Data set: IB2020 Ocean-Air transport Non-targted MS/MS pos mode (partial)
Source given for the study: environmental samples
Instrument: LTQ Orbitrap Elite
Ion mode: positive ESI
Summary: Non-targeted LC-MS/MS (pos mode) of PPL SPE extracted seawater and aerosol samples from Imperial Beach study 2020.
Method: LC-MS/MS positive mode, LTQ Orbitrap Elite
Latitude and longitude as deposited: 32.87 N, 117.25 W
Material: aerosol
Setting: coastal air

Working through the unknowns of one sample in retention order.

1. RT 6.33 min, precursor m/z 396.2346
MAJOR, over 20%: [364.208 [C18H31NNaO5+ loss of CH4O]]
MINOR, up to 20%: [112.111 [C7H14N+],149.193,154.122 [C9H16NO+],172.131,193.082 [C9H14NaO3+],378.193]
Assignment: Tentative composition C19H35NNaO6+. Estimated probability 0.68.

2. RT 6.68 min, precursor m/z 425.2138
MAJOR, over 20%: [123.041 [C5H8NaO2+],181.083 [C8H14NaO3+],195.099 [C9H16NaO3+],237.109 [C11H18NaO4+],295.150 [C14H24NaO5+],365.192 [C18H30NaO6+ loss of C2H4O2],425.211 [C20H34NaO8+ (precursor)]]
MINOR, up to 20%: [59.050 [C3H7O+],99.080 [C6H11O+],117.091 [C6H13O2+],137.057 [C6H10NaO2+],151.072 [C7H12NaO2+],177.088 [C9H14NaO2+],179.068 [C8H12NaO3+],193.083 [C9H14NaO3+],195.062 [C8H12NaO4+],207.096,209.078 [C9H14NaO4+],221.114 [C11H18NaO3+],223.095,235.130 [C12H20NaO3+],251.125 [C12H20NaO4+],253.103 [C11H18NaO5+],253.141 [C12H22NaO4+],255.120 [C11H20NaO5+],267.118,293.135 [C14H22NaO5+],365.229]
Assignment: Ion C20H34NaO8+, likely [M+Na]+ of C20H34O8; structure open. Estimated probability 0.88.

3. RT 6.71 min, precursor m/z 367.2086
MAJOR, over 20%: [195.099 [C9H16NaO3+],253.140 [C12H22NaO4+],367.207 [C18H32NaO6+ (precursor)]]
MINOR, up to 20%: [101.059 [C5H9O2+],123.041 [C5H8NaO2+],137.057 [C6H10NaO2+],153.052 [C6H10NaO3+],165.052 [C7H10NaO3+],165.088 [C8H14NaO2+],169.046 [C6H10NaO4+],177.088 [C9H14NaO2+],179.066,179.103 [C9H16NaO2+],181.082 [C8H14NaO3+],193.082 [C9H14NaO3+],223.093 [C10H16NaO4+],235.130 [C12H20NaO3+],237.109 [C11H18NaO4+],249.145 [C13H22NaO3+],251.124 [C12H20NaO4+],267.154,305.207 [C17H30NaO3+ loss of CH2O3],307.149 [C15H24NaO5+ loss of C3H8O],307.187 [C16H28NaO4+ loss of C2H4O2],309.165 [C15H26NaO5+ loss of C3H6O],335.181 [C17H28NaO5+ loss of CH4O],349.104,349.199]
Assignment: Tentative composition C18H32NaO6+. Estimated probability 0.79.

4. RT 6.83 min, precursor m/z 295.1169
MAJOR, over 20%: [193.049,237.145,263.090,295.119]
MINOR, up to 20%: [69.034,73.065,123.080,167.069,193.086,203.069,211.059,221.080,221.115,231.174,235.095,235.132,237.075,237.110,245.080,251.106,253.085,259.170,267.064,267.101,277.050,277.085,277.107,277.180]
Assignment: Precursor loses CH4O to 263.090, C2H4O2 to 235.095. Small ions: 123.080 C8H11O+, 73.065 C4H9O+, 69.034 C4H5O+.

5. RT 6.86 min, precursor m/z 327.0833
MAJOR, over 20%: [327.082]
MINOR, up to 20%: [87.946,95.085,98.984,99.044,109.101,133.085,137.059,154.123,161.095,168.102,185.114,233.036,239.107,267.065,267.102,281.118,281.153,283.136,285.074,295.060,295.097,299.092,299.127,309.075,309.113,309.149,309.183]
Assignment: Tentative composition C16H16NaO6+.

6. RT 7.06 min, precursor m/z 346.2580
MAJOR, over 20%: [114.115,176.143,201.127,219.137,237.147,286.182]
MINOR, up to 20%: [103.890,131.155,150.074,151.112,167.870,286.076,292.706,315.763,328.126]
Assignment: Tentative composition C18H36NO5+. This ion alone may not settle the call.

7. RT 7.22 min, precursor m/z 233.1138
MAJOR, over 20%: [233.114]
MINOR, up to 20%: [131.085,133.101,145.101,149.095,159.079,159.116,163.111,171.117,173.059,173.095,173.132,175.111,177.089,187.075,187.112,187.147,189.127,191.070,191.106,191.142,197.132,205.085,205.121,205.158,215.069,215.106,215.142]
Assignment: Tentative composition C12H18NaO3+. This spectrum alone may not be enough to confirm it.

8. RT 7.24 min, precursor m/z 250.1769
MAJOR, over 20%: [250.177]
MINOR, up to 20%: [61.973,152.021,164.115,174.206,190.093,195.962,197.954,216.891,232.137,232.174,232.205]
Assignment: Ion formula C13H25NNaO2+; adduct and structure open. This ion alone may not settle the call.

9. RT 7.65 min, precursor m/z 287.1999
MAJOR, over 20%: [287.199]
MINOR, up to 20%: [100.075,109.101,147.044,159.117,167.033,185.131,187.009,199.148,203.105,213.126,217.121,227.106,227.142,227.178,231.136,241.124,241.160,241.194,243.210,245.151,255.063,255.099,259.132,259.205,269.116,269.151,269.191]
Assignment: Tentative composition C19H27O2+.

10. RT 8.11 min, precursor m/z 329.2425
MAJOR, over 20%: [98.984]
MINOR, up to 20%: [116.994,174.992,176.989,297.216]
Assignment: Ion formula C17H33N2O4+; adduct and structure open. A better scan would help confirm this.

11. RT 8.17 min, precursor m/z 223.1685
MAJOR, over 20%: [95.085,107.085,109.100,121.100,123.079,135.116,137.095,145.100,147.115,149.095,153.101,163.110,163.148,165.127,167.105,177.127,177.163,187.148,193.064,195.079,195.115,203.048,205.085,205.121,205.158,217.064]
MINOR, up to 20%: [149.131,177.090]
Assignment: Precursor loses H2O to 205.158, 2 H2O to 187.148, CH2O2 to 177.163, C2H4O2 to 163.148. Small ions: 165.127 C11H17O+, 163.148 C12H19+, 149.131 C11H17+, 149.095 C10H13O+, 135.116 C10H15+, 121.100 C9H13+, 107.085 C8H11+, 95.085 C7H11+.

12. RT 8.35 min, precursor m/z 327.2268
MAJOR, over 20%: [255.169 [C13H23N2O3+ loss of C4H8O],327.226 [C17H31N2O4+ (precursor)]]
MINOR, up to 20%: [142.086 [C7H12NO2+],160.096,295.200 [C16H27N2O3+ loss of CH4O]]
Assignment: Ion C17H31N2O4+, likely [M+H]+ of C17H30N2O4; structure open. Estimated probability 0.73.

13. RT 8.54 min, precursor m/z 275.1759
MAJOR, over 20%: [98.023 [C4H4NO2+],182.117 [C10H16NO2+ loss of C6H7N],215.070,229.194,257.189]
MINOR, up to 20%: [85.100 [C6H13+],119.085 [C9H11+],121.101 [C9H13+],133.101 [C10H13+],135.117 [C10H15+],147.117 [C11H15+],159.117 [C12H15+],161.133 [C12H17+],173.133,174.054 [C10H8NO2+],191.082,215.106 [C14H15O2+ loss of C2H8N2],215.142 [C15H19O+ loss of CH4N2O],215.180,229.158,233.117,239.180,243.064,247.077,247.112,247.206,257.118,257.153]
Assignment: Ion C16H23N2O2+, likely [M+H]+ of C16H22N2O2; structure open. A better scan would help confirm this. Estimated probability 0.73.

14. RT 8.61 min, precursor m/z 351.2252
MAJOR, over 20%: [95.085 [C7H11+],109.101 [C8H13+],123.041 [C5H8NaO2+],123.080 [C8H11O+],123.116 [C9H15+],133.101 [C10H13+],135.080 [C9H11O+],135.116 [C10H15+],143.031 [C4H8NaO4+],153.052 [C6H10NaO3+],179.106 [C11H15O2+],185.116 [C10H17O3+],217.158 [C15H21O+],235.129 [C12H20NaO3+],249.146 [C13H22NaO3+],277.217,291.193 [C16H28NaO3+ loss of CH4N2O],293.171 [C15H26NaO4+ loss of C2H6N2],305.209,305.247,309.110,309.149,315.229,319.197 [C16H28N2NaO3+ loss of CH4O],323.128,333.111,333.204,333.240]
Assignment: Tentative composition C17H32N2NaO4+. This ion alone may not settle the call. Estimated probability 0.64.

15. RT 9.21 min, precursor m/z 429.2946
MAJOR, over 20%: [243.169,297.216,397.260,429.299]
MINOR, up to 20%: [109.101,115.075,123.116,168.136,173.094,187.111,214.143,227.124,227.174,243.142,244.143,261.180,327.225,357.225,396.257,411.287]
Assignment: Formula candidates: C22H41N2O6+, score 0.87. If right, neutral C22H40N2O6, [M+H]+. Under C22H41N2O6+: fragment formulas: 357.225 C19H33O6+, 327.225 C17H31N2O4+, 297.216 C16H29N2O3+, 261.180 C12H25N2O4+, 243.169 C12H23N2O3+, 227.174 C12H23N2O2+, 214.143 C11H20NO3+, 187.111 C13H15O+, 123.116 C9H15+.

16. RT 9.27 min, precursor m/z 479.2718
MAJOR, over 20%: [479.271 [C23H40N2NaO7+ (precursor)]]
MINOR, up to 20%: [155.071 [C8H11O3+],178.123 [C11H16NO+],292.187 [C15H27NNaO3+],293.192,347.193 [C17H28N2NaO4+],348.196]
Assignment: Ion C23H40N2NaO7+, likely [M+Na]+ of C23H40N2O7; structure open. Estimated probability 0.81.

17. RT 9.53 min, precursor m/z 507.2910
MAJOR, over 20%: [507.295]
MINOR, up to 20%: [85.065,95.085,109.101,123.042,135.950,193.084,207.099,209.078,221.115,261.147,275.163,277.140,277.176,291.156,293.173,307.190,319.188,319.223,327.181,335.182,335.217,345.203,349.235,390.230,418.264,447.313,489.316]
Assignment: Small ions: 109.101 C8H13+, 95.085 C7H11+, 85.065 C5H9O+.

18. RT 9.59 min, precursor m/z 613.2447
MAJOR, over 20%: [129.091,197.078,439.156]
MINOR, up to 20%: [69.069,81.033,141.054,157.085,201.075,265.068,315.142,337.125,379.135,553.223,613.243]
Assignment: Formula candidates: C27H42NaO14+, score 0.23. Precursor loses C2H4O2 to 553.223. Small ions: 141.054 C7H9O3+, 129.091 C7H13O2+, 81.033 C5H5O+, 69.069 C5H9+.

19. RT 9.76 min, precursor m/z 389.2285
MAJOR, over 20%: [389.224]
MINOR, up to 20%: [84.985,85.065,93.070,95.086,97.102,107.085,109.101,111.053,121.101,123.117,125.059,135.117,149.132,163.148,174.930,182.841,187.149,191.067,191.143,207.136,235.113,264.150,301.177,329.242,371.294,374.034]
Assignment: Small ions: 149.132 C11H17+, 125.059 C7H9O2+, 123.117 C9H15+, 121.101 C9H13+, 109.101 C8H13+, 107.085 C8H11+, 95.086 C7H11+, 93.070 C7H9+, 85.065 C5H9O+.

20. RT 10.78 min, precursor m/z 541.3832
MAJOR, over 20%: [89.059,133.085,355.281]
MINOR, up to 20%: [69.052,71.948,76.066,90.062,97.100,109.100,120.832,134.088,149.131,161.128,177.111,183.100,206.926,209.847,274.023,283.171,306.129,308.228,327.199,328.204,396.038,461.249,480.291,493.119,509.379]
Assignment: Small ions: 133.085 C6H13O3+, 109.100 C8H13+, 97.100 C7H13+, 89.059 C4H9O2+. Possible markers: 133.085 (polyethylene glycol unit), 89.059 (polyethylene glycol unit).

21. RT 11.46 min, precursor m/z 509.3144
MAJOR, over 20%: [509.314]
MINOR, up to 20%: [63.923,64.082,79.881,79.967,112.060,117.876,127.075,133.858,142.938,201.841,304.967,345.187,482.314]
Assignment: Ion formula C30H47NaO3P+; adduct and structure open. This ion alone may not settle the call.
